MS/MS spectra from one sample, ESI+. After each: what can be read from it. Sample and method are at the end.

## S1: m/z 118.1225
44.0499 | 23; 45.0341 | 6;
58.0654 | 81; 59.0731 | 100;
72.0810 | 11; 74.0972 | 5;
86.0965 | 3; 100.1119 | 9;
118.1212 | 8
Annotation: Likely N,N-Diethylethanolamine, CCN(CC)CCO (C6H15NO, [M+H]+). RT 40.4 min.
Structure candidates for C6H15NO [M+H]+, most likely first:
- N,N-Diethylethanolamine, CCN(CC)CCO: 0.80
- other: 0.20
Peak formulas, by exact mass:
- 118.1212: C6H16NO+ precursor
- 100.1119: C6H14N+ (H2O lost)
- 74.0972: C4H12N+ (C2H4O lost)
- 72.0810: C4H10N+ (C2H6O lost)
- 58.0654: C3H8N+ (C3H8O lost)
- 45.0341: C2H5O+ (C4H11N lost)
- 44.0499: C2H6N+ (C4H10O lost)

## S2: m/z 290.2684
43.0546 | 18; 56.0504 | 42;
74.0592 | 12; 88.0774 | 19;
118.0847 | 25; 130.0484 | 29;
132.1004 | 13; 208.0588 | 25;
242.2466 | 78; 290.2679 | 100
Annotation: Best ion formula, uncertain: C16H36NO3+. RT 40.5 min.
Structure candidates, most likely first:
- 16-hydroxypalmitic acid, O=C(O)CCCCCCCCCCCCCCCO as [M+NH4]+: 0.26
- N,N-bis(2-hydroxyethyl)dodecan-1-amine oxide, CCCCCCCCCCCC[N+]([O-])(CCO)CCO as [M+H]+: 0.04
- hydroxyhexadecanoate, CCCCCCCCCCCCCCC(O)C(=O)O as [M+NH4]+: 0.04
- other: 0.66
Peak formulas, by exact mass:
- 290.2679: C16H36NO3+ precursor
- 242.2466: C15H32NO+ (CH4O2 lost)
- 74.0592: C3H8NO+
- 56.0504: C3H6N+
- 43.0546: C3H7+

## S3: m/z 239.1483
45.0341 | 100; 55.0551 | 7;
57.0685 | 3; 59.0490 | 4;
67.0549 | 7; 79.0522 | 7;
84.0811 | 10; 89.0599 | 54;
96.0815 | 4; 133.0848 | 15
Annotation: By mass alone: 89.0599 C4H9O2+, 84.0811 C5H10N+, 67.0549 C5H7+, 55.0551 C4H7+, 45.0341 C2H5O+. Commonly read as 89.0599 (polyethylene glycol unit), though other structures fit. RT 40.5 min.

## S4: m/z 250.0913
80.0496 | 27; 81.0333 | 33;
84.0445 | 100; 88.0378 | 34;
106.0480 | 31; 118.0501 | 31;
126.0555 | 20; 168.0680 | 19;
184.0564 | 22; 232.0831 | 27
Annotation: C9H16NO7+; most likely C9H15NO7 as [M+H]+. No structure assigned. RT 40.6 min.
Structure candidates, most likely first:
- 5-acetamido-3,5-dideoxy-arabino-hept-2-ulopyranosonic acid, CC(=O)NC1C(O)CC(O)(C(=O)O)OC1CO as [M+H]+: 0.05
- Neuraminic acid, NC1C(O)CC(O)(C(=O)O)OC1C(O)C(O)CO as [M+H-H2O]+: 0.04
- NC1C2CC(O)(C(=O)O)OC1C(O)C(CO)O2 as [M+H]+: 0.03
- other: 0.88
Peak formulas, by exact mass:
- 126.0555: C6H8NO2+
- 118.0501: C4H8NO3+
- 84.0445: C4H6NO+
- 81.0333: C5H5O+
- 80.0496: C5H6N+

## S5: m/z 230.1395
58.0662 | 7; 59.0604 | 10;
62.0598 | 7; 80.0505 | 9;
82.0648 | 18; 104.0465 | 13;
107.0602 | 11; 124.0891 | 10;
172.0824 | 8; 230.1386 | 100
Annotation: The ion is C12H16N5+. A better scan would help confirm this. RT 40.6 min.

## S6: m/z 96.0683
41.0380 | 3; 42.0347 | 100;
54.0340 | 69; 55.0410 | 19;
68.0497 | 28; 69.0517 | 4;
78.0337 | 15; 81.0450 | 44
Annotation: By mass alone: 81.0450 C4H5N2+, 68.0497 C4H6N+, 54.0340 C3H4N+, 42.0347 C2H4N+. RT 40.7 min.

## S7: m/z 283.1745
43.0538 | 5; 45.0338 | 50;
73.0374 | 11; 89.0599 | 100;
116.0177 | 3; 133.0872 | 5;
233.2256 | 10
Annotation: Tentatively Hexaethylene glycol, OCCOCCOCCOCCOCCOCCO (C12H26O7, [M+H]+). RT 40.8 min.
Structure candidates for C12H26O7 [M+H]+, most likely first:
- Hexaethylene glycol, OCCOCCOCCOCCOCCOCCO: 0.67
- other: 0.33
Peak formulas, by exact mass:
- 89.0599: C4H9O2+
- 45.0338: C2H5O+
- 43.0538: C3H7+

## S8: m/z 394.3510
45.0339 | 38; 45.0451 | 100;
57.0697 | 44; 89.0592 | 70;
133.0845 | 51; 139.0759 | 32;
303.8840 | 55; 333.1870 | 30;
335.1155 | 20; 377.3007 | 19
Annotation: By mass alone: 89.0592 C4H9O2+, 57.0697 C4H9+, 45.0339 C2H5O+. Commonly read as 89.0592 (polyethylene glycol unit), though other structures fit. RT 40.8 min.

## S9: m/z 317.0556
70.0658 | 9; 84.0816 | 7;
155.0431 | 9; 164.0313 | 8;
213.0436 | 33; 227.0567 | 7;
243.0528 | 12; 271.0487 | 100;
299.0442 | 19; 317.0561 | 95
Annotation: Neutral losses: H2O to 299.0442. By mass alone: 84.0816 C5H10N+, 70.0658 C4H8N+. Tentative formulas, best first: C10H13N4O6S+ 0.08. RT 40.9 min.

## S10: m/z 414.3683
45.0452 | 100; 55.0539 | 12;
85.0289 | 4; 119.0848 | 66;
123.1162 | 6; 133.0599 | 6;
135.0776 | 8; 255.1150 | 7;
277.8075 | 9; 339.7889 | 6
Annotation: By mass alone: 123.1162 C9H15+, 119.0848 C9H11+, 55.0539 C4H7+. Tentative formulas, best first: C23H48N3O3+ 0.28. RT 40.9 min.

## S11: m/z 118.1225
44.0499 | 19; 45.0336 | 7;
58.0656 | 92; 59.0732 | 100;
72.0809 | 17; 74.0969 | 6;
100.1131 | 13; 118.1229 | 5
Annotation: Likely N,N-Diethylethanolamine, CCN(CC)CCO (C6H15NO, [M+H]+). Likely class: Organonitrogen compounds. RT 41.0 min.
Structure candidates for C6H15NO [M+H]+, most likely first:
- N,N-Diethylethanolamine, CCN(CC)CCO: 0.80
- other: 0.20
Peak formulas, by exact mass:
- 118.1229: C6H16NO+ precursor
- 74.0969: C4H12N+ (C2H4O lost)
- 72.0809: C4H10N+ (C2H6O lost)
- 58.0656: C3H8N+ (C3H8O lost)
- 45.0336: C2H5O+ (C4H11N lost)
- 44.0499: C2H6N+ (C4H10O lost)

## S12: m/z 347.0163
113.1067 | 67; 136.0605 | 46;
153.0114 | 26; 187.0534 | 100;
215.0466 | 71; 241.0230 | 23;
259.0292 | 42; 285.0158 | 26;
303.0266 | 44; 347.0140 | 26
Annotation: Neutral losses: CO2 to 303.0266. By mass alone: 113.1067 C6H13N2+. RT 41.0 min.

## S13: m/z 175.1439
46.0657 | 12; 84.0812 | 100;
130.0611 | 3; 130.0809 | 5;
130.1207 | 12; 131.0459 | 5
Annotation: Likely N6,N6-Dimethyllysine, CN(C)CCCCC(N)C(=O)O (C8H18N2O2, [M+H]+). RT 41.0 min.
Structure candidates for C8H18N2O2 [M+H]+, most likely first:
- N6,N6-Dimethyllysine, CN(C)CCCCC(N)C(=O)O: 0.73
- other: 0.27
Peak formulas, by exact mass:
- 84.0812: C5H10N+ (C3H9NO2 lost)
- 46.0657: C2H8N+

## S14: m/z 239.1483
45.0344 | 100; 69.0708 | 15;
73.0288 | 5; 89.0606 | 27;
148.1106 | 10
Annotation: Likely pentaethylene glycol, OCCOCCOCCOCCOCCO (C10H22O6, [M+H]+). RT 41.0 min.
Structure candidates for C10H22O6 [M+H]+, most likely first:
- pentaethylene glycol, OCCOCCOCCOCCOCCO: 0.76
- other: 0.24
Peak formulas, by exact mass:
- 89.0606: C4H9O2+ from *CCOCCO
- 73.0288: C3H5O2+
- 69.0708: C5H9+
- 45.0344: C2H5O+

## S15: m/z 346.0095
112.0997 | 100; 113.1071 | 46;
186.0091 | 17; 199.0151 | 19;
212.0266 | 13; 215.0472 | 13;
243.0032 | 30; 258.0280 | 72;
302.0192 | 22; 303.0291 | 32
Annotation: Neutral losses: CO2 to 302.0192. By mass alone: 113.1071 C6H13N2+. RT 41.1 min.

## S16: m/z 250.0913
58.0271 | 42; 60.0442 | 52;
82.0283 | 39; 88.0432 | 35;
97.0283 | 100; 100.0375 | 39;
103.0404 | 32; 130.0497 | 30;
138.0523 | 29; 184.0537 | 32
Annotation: Best ion formula, uncertain: C9H16NO7+. RT 41.2 min.

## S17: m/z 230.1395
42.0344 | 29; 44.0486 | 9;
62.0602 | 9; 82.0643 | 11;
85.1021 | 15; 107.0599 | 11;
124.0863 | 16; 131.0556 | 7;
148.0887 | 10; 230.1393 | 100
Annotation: Best ion formula, uncertain: C12H16N5+. RT 41.2 min.
Peak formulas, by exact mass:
- 230.1393: C12H16N5+ precursor
- 124.0863: C6H10N3+
- 107.0599: C6H7N2+
- 85.1021: C6H13+
- 82.0643: C5H8N+
- 44.0486: C2H6N+
- 42.0344: C2H4N+

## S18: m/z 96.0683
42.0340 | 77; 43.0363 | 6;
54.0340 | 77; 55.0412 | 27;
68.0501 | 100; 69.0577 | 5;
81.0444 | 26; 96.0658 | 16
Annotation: By mass alone: 81.0444 C4H5N2+, 68.0501 C4H6N+, 54.0340 C3H4N+, 42.0340 C2H4N+. RT 41.3 min.

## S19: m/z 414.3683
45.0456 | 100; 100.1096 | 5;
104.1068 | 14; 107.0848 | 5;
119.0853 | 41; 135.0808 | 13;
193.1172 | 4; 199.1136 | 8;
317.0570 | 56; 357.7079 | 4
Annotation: By mass alone: 135.0808 C9H11O+, 119.0853 C9H11+, 107.0848 C8H11+, 104.1068 C5H14NO+. RT 41.3 min.

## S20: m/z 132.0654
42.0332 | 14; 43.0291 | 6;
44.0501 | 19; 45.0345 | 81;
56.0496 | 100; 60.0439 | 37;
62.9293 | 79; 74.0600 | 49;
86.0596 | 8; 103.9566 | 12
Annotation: C5H10NO3+; most likely C5H9NO3 as [M+H]+. No structure assigned. RT 41.5 min.
Peak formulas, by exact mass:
- 86.0596: C4H8NO+ (CH2O2 lost)
- 74.0600: C3H8NO+ (C2H2O2 lost)
- 60.0439: C2H6NO+ (C3H4O2 lost)
- 56.0496: C3H6N+ (C2H4O3 lost)
- 45.0345: C2H5O+ (C3H5NO2 lost)
- 44.0501: C2H6N+ (C3H4O3 lost)
- 42.0332: C2H4N+ (C3H6O3 lost)

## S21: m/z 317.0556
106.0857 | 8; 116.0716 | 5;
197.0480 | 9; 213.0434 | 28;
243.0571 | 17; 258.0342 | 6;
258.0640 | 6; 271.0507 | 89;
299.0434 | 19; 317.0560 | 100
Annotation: Neutral losses: CH2O2 to 271.0507. By mass alone: 116.0716 C5H10NO2+, 106.0857 C4H12NO2+. Tentative formulas, best first: C10H13N4O6S+ 0.14. RT 41.6 min.

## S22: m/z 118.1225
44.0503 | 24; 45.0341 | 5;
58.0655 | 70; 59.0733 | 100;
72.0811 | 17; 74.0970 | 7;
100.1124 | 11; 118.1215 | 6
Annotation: Likely N,N-Diethylethanolamine, CCN(CC)CCO (C6H15NO, [M+H]+). Likely class: Organonitrogen compounds. RT 41.6 min.
Structure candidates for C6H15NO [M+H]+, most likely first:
- N,N-Diethylethanolamine, CCN(CC)CCO: 0.80
- other: 0.20
Peak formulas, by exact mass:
- 118.1215: C6H16NO+ precursor
- 100.1124: C6H14N+ (H2O lost)
- 74.0970: C4H12N+ (C2H4O lost)
- 72.0811: C4H10N+ (C2H6O lost)
- 58.0655: C3H8N+ (C3H8O lost)
- 45.0341: C2H5O+ (C4H11N lost)
- 44.0503: C2H6N+ (C4H10O lost)

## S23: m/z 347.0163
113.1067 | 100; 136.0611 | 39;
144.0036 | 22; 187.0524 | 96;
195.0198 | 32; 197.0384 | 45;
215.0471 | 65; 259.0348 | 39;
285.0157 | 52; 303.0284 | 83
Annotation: Neutral losses: CO2 to 303.0284. By mass alone: 113.1067 C6H13N2+. RT 41.6 min.

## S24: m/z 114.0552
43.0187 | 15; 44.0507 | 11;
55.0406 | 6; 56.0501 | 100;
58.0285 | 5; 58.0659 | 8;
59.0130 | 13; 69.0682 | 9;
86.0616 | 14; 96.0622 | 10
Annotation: C5H8NO2+; most likely C5H7NO2 as [M+H]+. No structure assigned. RT 41.6 min.
Structure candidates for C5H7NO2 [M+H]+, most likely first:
- N-Methylsuccinimide, CN1C(=O)CCC1=O: 0.17
- 2-ethylidene-1,3-oxazolidin-4-one, CC=C1NC(=O)CO1: 0.03
- other: 0.80
Peak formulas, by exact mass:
- 59.0130: C2H3O2+ (C3H5N lost)
- 58.0659: C3H8N+ (C2O2 lost)
- 58.0285: C2H4NO+ (C3H4O lost)
- 56.0501: C3H6N+ (C2H2O2 lost)
- 43.0187: C2H3O+ (C3H5NO lost)

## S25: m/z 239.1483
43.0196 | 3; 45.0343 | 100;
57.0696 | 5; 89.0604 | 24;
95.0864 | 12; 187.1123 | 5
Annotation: Likely pentaethylene glycol, OCCOCCOCCOCCOCCO (C10H22O6, [M+H]+). RT 41.7 min.
Structure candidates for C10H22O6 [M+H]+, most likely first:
- pentaethylene glycol, OCCOCCOCCOCCOCCO: 0.76
- other: 0.24
Peak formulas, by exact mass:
- 95.0864: C7H11+
- 89.0604: C4H9O2+ from *CCOCCO
- 57.0696: C4H9+
- 45.0343: C2H5O+

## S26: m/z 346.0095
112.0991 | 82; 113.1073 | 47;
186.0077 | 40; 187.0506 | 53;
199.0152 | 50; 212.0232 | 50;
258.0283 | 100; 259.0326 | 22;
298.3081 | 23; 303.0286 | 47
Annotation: By mass alone: 113.1073 C6H13N2+. RT 41.7 min.

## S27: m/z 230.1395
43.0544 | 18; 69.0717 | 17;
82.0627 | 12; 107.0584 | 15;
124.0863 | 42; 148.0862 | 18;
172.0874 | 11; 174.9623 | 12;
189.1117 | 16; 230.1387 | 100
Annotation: The ion is C12H16N5+. A better scan would help confirm this. RT 41.8 min.
Peak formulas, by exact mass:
- 230.1387: C12H16N5+ precursor
- 172.0874: C10H10N3+ (C2H6N2 lost)
- 148.0862: C8H10N3+ (C4H6N2 lost)
- 124.0863: C6H10N3+
- 43.0544: C3H7+

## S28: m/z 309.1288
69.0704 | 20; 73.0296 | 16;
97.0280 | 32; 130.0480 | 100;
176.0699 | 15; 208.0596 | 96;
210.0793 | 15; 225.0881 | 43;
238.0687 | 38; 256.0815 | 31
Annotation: C11H21N2O8+; most likely C11H20N2O8 as [M+H]+. No structure assigned. RT 41.8 min.
Structure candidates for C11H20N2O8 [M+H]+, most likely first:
- NC(=O)CCC(NCC(=O)C(O)C(O)C(O)CO)C(=O)O: 0.45
- NC(=O)CCC(NC(C=O)C(O)C(O)C(O)CO)C(=O)O (in silico): 0.03
- other: 0.52
Peak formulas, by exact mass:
- 256.0815: C11H14NO6+ (2 H2O + NH3 lost)
- 225.0881: C10H13N2O4+ (CH8O4 lost)
- 208.0596: C10H10NO4+
- 176.0699: C10H10NO2+
- 97.0280: C5H5O2+
- 69.0704: C5H9+

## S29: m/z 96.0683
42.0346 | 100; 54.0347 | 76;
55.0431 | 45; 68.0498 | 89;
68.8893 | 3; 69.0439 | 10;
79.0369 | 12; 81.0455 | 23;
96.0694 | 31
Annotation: By mass alone: 81.0455 C4H5N2+, 69.0439 C3H5N2+, 68.0498 C4H6N+, 54.0347 C3H4N+, 42.0346 C2H4N+. RT 41.8 min.

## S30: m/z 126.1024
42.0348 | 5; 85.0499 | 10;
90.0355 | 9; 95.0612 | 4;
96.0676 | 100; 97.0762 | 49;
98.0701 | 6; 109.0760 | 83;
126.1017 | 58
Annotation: Tentatively 3-methylhistamine, Cn1cncc1CCN (C6H11N3, [M+H]+). RT 41.8 min.
Structure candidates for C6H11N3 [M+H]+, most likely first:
- 3-methylhistamine, Cn1cncc1CCN: 0.56
- 1-Methylhistamine, Cn1cnc(CCN)c1: 0.05
- other: 0.39
Peak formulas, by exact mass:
- 126.1017: C6H12N3+ precursor
- 109.0760: C6H9N2+ (NH3 lost)
- 97.0762: C5H9N2+ (CH3N lost)
- 95.0612: C5H7N2+ (CH5N lost)
- 42.0348: C2H4N+ (C4H8N2 lost)

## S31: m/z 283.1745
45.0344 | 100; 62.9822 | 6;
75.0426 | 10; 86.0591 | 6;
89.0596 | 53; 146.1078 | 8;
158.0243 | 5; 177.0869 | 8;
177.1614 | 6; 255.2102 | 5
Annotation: Likely Hexaethylene glycol, OCCOCCOCCOCCOCCOCCO (C12H26O7, [M+H]+). A better scan would help confirm this. RT 41.9 min.
Structure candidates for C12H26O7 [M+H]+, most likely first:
- Hexaethylene glycol, OCCOCCOCCOCCOCCOCCO: 0.81
- other: 0.19
Peak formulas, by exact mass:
- 89.0596: C4H9O2+ from *CCOCCO
- 45.0344: C2H5O+

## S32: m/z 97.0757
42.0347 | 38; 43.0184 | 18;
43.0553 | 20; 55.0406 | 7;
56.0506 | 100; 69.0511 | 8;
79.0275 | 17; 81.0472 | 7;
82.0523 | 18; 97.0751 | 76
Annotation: The ion is C5H9N2+. A better scan would help confirm this. RT 41.9 min.

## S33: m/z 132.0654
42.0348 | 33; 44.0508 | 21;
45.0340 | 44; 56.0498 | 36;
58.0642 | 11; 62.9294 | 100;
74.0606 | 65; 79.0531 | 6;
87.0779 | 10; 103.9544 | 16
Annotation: C5H10NO3+; most likely C5H9NO3 as [M+H]+. No structure assigned. RT 42.1 min.
Structure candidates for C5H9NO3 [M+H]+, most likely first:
- 3-(2-hydroxyethyl)-1,3-oxazolidin-5-one, O=C1CN(CCO)CO1: 0.08
- 3-(2-hydroxyethyl)-1,3-oxazolidin-4-one, O=C1COCN1CCO: 0.05
- other: 0.87
Peak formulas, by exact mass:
- 74.0606: C3H8NO+ (C2H2O2 lost)
- 58.0642: C3H8N+ (C2H2O3 lost)
- 56.0498: C3H6N+ (C2H4O3 lost)
- 45.0340: C2H5O+ (C3H5NO2 lost)
- 42.0348: C2H4N+ (C3H6O3 lost)

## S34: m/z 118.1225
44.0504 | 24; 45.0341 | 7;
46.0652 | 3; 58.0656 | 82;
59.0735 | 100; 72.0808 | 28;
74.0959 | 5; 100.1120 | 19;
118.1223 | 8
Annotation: Likely N,N-Diethylethanolamine, CCN(CC)CCO (C6H15NO, [M+H]+). RT 42.1 min.
Structure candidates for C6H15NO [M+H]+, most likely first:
- N,N-Diethylethanolamine, CCN(CC)CCO: 0.80
- other: 0.20
Peak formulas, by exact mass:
- 118.1223: C6H16NO+ precursor
- 100.1120: C6H14N+ (H2O lost)
- 74.0959: C4H12N+ (C2H4O lost)
- 72.0808: C4H10N+ (C2H6O lost)
- 58.0656: C3H8N+ (C3H8O lost)
- 45.0341: C2H5O+ (C4H11N lost)
- 44.0504: C2H6N+ (C4H10O lost)

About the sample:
Organism: Homo sapiens
MS platform: 6545 Q-TOF LC/MS
Run details: dose: 15 uL injection
Study: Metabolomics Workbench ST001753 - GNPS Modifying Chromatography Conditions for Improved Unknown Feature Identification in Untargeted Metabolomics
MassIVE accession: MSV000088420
